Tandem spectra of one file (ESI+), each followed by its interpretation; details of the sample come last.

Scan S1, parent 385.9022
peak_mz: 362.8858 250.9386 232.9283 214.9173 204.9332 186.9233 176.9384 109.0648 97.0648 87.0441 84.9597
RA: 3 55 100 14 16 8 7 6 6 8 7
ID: Reads as inorganic or metal-containing ion. (p = 0.80). Observed at 5.7 min.

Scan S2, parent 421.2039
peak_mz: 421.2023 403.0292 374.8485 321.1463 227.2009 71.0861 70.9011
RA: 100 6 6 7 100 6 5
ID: C17H34NaO10+; most likely C17H34O10 as [M+Na]+. No structure assigned. Another ion of the same compound would help confirm this. (p = 0.86). Observed at 5.7 min.
Annotated peaks: 421.2023 = C17H34NaO10+ precursor; 227.2009 = C14H27O2+; 71.0861 = C5H11+

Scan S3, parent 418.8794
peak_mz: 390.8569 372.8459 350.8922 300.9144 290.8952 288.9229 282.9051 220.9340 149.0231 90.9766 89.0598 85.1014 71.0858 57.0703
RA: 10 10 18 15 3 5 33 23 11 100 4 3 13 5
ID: Reads as inorganic or metal-containing ion. (p = 0.80). Observed at 5.8 min.

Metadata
MS platform: Q Exactive
Study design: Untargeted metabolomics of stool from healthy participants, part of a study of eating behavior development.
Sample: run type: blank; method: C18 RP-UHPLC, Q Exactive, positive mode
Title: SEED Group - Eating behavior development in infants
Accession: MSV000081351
